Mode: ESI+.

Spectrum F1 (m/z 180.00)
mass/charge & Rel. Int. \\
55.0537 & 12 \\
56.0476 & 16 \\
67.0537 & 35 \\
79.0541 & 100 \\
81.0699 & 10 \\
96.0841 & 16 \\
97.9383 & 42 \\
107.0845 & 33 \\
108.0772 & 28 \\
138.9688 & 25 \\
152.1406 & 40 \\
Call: Reads as inorganic or metal-containing ion. This scan alone may not settle the call. It comes off at 660 s.

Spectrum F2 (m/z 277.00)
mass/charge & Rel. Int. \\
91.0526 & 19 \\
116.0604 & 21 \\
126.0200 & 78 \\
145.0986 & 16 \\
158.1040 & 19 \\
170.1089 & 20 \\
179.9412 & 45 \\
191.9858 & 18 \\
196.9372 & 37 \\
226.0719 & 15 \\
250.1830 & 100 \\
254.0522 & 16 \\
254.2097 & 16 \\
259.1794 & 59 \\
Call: Reads as inorganic or metal-containing ion. This scan alone may not settle the call. It comes off at 660 s.

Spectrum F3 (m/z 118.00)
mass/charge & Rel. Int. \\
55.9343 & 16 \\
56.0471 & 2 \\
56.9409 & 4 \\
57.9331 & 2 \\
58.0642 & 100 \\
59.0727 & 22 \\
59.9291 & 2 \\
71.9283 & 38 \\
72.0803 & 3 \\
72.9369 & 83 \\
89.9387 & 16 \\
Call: Reads as inorganic or metal-containing ion. It comes off at 659 s.

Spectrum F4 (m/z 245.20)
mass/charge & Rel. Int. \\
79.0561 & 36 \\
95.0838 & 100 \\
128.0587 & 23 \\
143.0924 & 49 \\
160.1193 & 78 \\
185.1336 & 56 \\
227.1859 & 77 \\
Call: Reads as inorganic or metal-containing ion. This scan alone may not settle the call. It comes off at 660 s.

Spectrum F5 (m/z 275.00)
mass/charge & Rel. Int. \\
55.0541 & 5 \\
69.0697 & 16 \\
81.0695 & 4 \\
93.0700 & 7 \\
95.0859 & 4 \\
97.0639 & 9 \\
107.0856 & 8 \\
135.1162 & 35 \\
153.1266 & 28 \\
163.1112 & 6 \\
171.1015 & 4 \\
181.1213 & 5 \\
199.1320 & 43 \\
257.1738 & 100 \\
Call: Fragments with one fitting formula: 69.0697 C5H9+. Formula: undetermined. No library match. It comes off at 660 s.

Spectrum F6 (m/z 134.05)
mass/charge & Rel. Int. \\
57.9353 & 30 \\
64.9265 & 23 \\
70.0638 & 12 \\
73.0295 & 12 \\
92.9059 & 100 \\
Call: Reads as inorganic or metal-containing ion. This scan alone may not settle the call. It comes off at 659 s.

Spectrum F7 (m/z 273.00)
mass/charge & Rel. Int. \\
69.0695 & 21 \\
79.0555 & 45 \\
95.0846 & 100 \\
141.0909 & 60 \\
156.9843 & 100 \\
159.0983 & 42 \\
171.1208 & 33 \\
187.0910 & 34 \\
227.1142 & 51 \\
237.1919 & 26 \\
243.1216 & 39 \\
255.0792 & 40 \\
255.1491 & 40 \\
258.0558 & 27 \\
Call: Fragments with one fitting formula: 69.0695 C5H9+. Formula: undetermined. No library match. It comes off at 660 s.

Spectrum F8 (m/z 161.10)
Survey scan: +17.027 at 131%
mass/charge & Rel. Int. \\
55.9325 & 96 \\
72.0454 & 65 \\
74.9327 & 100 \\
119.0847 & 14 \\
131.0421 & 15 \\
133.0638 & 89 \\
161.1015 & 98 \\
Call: Reads as inorganic or metal-containing ion. This scan alone may not settle the call. It comes off at 659 s.

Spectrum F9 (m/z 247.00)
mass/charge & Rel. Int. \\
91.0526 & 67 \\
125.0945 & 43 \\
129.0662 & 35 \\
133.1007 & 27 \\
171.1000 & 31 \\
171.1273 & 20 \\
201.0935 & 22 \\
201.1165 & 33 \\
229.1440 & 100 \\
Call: Reads as inorganic or metal-containing ion. This scan alone may not settle the call. It comes off at 660 s.

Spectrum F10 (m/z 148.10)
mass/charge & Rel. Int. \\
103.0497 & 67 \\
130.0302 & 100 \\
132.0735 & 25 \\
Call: Reads as inorganic or metal-containing ion. This scan alone may not settle the call. It comes off at 659 s.

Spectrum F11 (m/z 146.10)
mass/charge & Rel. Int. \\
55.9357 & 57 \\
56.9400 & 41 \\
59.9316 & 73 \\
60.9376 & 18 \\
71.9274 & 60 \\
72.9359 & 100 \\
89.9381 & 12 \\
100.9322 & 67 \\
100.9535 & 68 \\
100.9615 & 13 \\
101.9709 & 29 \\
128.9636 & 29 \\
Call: Reads as inorganic or metal-containing ion. It comes off at 659 s.

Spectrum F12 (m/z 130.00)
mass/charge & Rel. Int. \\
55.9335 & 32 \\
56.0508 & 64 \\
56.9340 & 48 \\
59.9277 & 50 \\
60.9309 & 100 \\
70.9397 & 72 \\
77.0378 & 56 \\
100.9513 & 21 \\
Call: Reads as inorganic or metal-containing ion. It comes off at 660 s.

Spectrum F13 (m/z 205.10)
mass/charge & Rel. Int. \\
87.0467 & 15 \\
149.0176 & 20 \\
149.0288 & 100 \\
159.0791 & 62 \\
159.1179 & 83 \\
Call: Reads as inorganic or metal-containing ion. This scan alone may not settle the call. It comes off at 659 s.

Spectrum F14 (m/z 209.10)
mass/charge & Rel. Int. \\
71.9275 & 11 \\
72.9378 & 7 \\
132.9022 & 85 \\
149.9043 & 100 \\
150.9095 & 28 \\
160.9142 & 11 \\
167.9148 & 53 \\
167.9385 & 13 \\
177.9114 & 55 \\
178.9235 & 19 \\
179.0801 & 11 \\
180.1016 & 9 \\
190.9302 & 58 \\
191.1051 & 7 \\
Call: Reads as inorganic or metal-containing ion. It comes off at 660 s.

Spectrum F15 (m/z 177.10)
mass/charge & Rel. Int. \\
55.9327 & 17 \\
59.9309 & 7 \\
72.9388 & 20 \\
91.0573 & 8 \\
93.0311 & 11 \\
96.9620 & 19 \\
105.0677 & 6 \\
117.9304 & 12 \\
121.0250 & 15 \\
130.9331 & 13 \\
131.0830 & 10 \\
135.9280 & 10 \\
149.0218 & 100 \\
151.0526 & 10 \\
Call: Reads as inorganic or metal-containing ion. This scan alone may not settle the call. It comes off at 659 s.

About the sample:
Species: Mus musculus
Instrument: ABI Sciex 5600 TripleTOF
Genotype: Ahr heterozygous (Ahr+/-)
Treatment: none (chow diet)
Material: serum
Sample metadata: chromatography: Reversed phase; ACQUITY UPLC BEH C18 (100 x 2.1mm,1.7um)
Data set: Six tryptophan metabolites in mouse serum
